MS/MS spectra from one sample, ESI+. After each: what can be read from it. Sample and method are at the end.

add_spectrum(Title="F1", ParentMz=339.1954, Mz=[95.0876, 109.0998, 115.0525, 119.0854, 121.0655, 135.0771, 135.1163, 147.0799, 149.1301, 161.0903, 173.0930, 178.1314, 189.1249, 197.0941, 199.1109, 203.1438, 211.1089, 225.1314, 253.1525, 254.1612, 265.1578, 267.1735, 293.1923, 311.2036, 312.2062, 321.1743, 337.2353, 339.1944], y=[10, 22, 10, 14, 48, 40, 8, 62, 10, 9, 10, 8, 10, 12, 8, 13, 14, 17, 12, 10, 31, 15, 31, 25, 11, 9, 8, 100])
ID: Ion formula C22H27O3+; adduct and structure open. A better scan would help confirm this. RT = 246 s

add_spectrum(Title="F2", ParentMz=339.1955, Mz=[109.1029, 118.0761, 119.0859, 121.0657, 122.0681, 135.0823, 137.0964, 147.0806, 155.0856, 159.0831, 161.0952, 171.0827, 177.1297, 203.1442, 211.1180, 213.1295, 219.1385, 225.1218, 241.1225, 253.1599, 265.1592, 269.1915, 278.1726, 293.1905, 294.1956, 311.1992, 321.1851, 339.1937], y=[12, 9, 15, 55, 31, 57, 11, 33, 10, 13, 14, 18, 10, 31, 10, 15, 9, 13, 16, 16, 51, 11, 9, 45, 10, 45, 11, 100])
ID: Ion formula C22H27O3+; adduct and structure open. A better scan would help confirm this. RT = 247 s

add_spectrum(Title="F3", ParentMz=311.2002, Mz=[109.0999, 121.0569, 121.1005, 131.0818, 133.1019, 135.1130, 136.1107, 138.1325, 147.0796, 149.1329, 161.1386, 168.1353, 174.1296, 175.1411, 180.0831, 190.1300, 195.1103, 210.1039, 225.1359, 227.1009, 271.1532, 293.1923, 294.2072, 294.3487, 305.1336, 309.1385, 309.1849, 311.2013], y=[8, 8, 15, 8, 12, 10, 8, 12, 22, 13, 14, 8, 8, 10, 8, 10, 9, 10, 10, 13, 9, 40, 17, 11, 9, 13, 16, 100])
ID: Best ion formula, uncertain: C21H27O2+. Possibly formed in the source. RT = 248 s

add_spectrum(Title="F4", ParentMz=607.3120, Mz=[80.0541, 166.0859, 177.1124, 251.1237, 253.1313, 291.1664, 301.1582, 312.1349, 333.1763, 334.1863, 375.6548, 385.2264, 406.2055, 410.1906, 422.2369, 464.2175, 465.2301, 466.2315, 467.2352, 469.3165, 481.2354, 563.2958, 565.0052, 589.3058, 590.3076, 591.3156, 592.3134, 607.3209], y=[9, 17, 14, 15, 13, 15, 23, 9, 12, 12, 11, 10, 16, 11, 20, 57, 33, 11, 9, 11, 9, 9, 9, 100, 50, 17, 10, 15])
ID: Best ion formula, uncertain: C33H43N4O7+. Likely class: Tetrapyrroles and derivatives. RT = 251 s.
Fragment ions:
- 465.2301 = C31H31NO3+•
- 464.2175 = C26H30N3O5+
- 410.1906 = C19H28N3O7+
- 385.2264 = C26H29N2O+
- 334.1863 = C15H28NO7+
- 333.1763 = C13H25N4O6+
- 301.1582 = C22H21O+
- 291.1664 = C11H23N4O5+
- 253.1313 = C13H19NO4+•
- 251.1237 = C9H19N2O6+
- 166.0859 = C9H12NO2+

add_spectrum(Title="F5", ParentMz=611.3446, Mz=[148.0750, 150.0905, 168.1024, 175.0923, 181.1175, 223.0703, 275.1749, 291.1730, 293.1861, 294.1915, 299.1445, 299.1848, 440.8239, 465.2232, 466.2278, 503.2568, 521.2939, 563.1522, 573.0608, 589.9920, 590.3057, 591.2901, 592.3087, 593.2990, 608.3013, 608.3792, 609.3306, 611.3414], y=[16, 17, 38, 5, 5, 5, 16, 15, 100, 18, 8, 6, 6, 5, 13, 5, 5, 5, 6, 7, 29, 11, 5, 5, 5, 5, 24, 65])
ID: Ion C33H47N4O7+, likely [M+H]+ of C33H46N4O7; structure open. A better scan would help confirm this. RT = 252 s.
Fragment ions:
- 611.3414 = C33H47N4O7+ (precursor)
- 299.1848 = C16H27O5+
- 293.1861 = C16H25N2O3+
- 291.1730 = C21H23O+
- 275.1749 = C16H23N2O2+
- 223.0703 = C10H11N2O4+
- 181.1175 = C6H17N2O4+
- 168.1024 = C9H14NO2+
- 150.0905 = C9H12NO+
- 148.0750 = C9H10NO+

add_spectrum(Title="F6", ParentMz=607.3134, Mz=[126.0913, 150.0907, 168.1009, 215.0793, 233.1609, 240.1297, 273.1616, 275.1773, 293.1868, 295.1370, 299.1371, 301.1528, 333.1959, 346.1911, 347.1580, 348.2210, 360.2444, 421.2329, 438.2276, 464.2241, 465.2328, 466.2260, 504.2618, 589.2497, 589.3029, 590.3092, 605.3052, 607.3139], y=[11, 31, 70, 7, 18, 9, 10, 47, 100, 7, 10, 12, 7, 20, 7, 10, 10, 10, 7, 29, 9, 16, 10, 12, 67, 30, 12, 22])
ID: Ion C33H43N4O7+, likely [M+H]+ of C33H42N4O7; structure open. RT = 254 s.
Fragment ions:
- 607.3139 = C33H43N4O7+ (precursor)
- 589.3029 = C33H41N4O6+ (H2O lost)
- 504.2618 = C30H36N2O5+•
- 466.2260 = C30H30N2O3+•
- 465.2328 = C22H33N4O7+
- 464.2241 = C22H32N4O7+•
- 438.2276 = C26H32NO5+
- 421.2329 = C22H33N2O6+
- 360.2444 = C26H32O+•
- 346.1911 = C22H24N3O+
- 333.1959 = C22H25N2O+
- 233.1609 = C9H21N4O3+
- 168.1009 = C9H14NO2+
- 150.0907 = C9H12NO+
- 126.0913 = C7H12NO+

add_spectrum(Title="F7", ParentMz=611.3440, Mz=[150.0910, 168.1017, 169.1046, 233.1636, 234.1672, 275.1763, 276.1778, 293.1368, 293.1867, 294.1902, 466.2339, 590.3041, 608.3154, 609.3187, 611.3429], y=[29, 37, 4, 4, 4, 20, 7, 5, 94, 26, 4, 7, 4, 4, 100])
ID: Ion C33H47N4O7+, likely [M+H]+ of C33H46N4O7; structure open. Likely class: Tetrapyrroles and derivatives. A better scan would help confirm this. RT = 254 s.
Fragment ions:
- 611.3429 = C33H47N4O7+ (precursor)
- 466.2339 = C26H32N3O5+
- 293.1867 = C16H25N2O3+
- 233.1636 = C14H21N2O+
- 168.1017 = C9H14NO2+
- 150.0910 = C9H12NO+

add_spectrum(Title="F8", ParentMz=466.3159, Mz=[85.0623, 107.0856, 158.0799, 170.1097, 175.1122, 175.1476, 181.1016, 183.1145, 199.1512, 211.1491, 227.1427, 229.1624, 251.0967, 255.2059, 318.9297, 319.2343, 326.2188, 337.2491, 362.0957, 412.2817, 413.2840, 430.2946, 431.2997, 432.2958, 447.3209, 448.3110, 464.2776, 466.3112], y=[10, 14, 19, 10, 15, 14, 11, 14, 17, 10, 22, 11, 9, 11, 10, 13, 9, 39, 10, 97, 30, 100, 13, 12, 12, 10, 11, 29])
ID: Ion formula C26H44NO6+; adduct and structure open. Likely class: Steroids and steroid derivatives. RT = 254 s.
Structure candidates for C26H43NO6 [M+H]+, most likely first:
- CC(CCC(=O)NCC(=O)O)C1CCC2C3(O)CCC4CC(O)CCC4(C)C3CC(O)C12C: 0.07
- CC(CCC(=O)NCC(=O)O)C1CCC2C3CC(O)C4C(O)CCCC4(C)C3CC(O)C12C: 0.04
- none of these: 0.89
Fragment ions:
- 466.3112 = C26H44NO6+ (precursor)
- 430.2946 = C26H40NO4+ (2 H2O lost)
- 412.2817 = C23H40O6+•
- 227.1427 = C16H19O+
- 181.1016 = C14H13+
- 175.1476 = C13H19+
- 175.1122 = C12H15O+
- 170.1097 = C13H14+•
- 107.0856 = C8H11+

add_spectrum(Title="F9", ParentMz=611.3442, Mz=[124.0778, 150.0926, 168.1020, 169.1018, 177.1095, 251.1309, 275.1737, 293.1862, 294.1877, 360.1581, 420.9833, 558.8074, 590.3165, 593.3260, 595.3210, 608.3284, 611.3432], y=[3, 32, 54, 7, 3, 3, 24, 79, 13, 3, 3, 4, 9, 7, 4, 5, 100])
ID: Ion C33H47N4O7+, likely [M+H]+ of C33H46N4O7; structure open. Likely class: Tetrapyrroles and derivatives. A better scan would help confirm this. RT = 255 s.
Fragment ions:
- 611.3432 = C33H47N4O7+ (precursor)
- 360.1581 = C23H22NO3+
- 293.1862 = C16H25N2O3+
- 169.1018 = C13H13+
- 168.1020 = C9H14NO2+

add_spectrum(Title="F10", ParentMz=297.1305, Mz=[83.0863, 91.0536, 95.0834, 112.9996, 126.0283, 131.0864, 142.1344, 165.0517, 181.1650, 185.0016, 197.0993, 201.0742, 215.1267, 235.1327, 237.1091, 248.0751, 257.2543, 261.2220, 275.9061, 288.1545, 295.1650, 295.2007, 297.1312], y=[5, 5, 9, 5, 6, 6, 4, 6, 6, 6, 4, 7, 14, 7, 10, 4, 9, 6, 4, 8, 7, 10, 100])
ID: Ion formula C13H22NaO6+; adduct and structure open. A better scan would help confirm this. RT = 255 s

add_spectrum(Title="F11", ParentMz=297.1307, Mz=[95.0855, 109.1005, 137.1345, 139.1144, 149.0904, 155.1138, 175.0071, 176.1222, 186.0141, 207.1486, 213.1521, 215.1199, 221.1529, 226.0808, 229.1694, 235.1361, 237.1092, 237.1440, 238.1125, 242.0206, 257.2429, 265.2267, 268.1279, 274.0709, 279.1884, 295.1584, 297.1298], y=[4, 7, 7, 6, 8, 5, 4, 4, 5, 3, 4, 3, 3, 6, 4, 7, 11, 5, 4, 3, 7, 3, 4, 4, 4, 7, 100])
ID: Best ion formula, uncertain: C13H22NaO6+. RT = 257 s

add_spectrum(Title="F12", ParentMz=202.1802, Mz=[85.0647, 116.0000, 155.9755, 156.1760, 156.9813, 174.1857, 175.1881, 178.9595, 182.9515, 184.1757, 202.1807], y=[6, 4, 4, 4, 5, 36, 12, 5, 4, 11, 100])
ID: Ion formula C11H24NO2+; adduct and structure open. RT = 259 s

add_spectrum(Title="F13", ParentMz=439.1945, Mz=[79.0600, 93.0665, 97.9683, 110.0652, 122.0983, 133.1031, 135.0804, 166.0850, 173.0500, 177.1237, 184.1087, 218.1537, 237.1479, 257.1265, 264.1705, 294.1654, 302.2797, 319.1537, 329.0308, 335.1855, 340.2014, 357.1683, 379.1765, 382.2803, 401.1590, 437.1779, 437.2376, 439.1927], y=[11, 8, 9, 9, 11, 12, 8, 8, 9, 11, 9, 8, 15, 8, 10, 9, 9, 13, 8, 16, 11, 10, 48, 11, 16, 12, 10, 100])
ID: Best ion formula, uncertain: C20H32NaO9+. A better scan would help confirm this. RT = 259 s

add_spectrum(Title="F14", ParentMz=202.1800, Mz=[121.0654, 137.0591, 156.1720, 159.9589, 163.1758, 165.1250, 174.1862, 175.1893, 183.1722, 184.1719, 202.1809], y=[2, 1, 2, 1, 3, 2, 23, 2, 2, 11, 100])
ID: Ion formula C11H24NO2+; adduct and structure open. A better scan would help confirm this. RT = 260 s

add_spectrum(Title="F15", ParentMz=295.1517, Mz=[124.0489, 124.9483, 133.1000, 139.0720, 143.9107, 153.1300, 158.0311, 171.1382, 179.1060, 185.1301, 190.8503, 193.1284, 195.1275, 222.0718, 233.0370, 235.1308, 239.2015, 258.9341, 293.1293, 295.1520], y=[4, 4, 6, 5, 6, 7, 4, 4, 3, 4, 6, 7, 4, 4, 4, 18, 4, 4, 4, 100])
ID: Best ion formula, uncertain: C14H24NaO5+. A better scan would help confirm this. RT = 260 s

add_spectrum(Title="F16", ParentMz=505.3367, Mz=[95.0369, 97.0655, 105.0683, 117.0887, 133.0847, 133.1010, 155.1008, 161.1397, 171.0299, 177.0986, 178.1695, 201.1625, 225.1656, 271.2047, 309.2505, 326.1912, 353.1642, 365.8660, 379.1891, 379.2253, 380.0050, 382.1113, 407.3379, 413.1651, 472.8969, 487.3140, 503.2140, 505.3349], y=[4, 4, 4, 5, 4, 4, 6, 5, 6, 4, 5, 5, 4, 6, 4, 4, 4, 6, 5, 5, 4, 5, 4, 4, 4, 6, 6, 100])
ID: Best ion formula, uncertain: C24H50NaO9+. This ion alone may not settle the call. RT = 260 s

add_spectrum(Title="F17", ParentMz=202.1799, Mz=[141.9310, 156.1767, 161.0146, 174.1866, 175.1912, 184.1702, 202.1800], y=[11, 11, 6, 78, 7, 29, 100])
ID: Ion formula C11H24NO2+; adduct and structure open. A better scan would help confirm this. RT = 261 s

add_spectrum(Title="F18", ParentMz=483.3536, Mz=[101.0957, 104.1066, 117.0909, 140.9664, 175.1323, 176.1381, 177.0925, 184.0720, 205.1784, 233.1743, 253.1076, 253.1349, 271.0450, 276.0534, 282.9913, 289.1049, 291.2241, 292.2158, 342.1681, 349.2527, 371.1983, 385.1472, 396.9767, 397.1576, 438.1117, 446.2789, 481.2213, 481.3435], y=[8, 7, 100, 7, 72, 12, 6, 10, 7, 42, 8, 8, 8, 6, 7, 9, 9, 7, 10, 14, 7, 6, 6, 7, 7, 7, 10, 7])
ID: Likely PPG (8), CC(O)COC(C)COC(C)COC(C)COC(C)COC(C)COC(C)COC(C)CO (C24H50O9, [M+H]+). RT = 263 s.
Structure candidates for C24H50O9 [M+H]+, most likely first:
- PPG (8), CC(O)COC(C)COC(C)COC(C)COC(C)COC(C)COC(C)COC(C)CO: 0.79
- none of these: 0.21
Fragment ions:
- 233.1743 = C12H25O4+
- 175.1323 = C9H19O3+
- 140.9664 = CHO8+
- 117.0909 = C6H13O2+
- 101.0957 = C6H13O+

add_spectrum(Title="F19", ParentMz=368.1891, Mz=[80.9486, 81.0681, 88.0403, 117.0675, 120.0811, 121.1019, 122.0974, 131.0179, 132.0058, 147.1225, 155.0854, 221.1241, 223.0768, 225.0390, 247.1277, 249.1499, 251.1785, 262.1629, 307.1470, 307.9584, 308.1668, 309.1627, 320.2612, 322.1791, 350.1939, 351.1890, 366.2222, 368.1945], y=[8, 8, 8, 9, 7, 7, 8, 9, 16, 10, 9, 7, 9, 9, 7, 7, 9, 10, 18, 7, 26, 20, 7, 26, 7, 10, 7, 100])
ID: Precursor loses C2H4O2 to 308.1668. Fragments with one fitting formula: 155.0854 C12H11+, 120.0811 C8H10N+. Formula: undetermined. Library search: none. RT = 263 s

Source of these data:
Organism: Homo sapiens
MS platform: maXis impact HD
Preparation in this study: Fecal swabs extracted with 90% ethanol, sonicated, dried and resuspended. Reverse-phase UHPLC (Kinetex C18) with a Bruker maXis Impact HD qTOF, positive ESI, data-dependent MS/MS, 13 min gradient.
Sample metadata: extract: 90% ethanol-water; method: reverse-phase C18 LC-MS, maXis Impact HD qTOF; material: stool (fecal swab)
Study: American Gut Phase 1 - Metabolomics
Tags: human, stool, fecal, metabolome
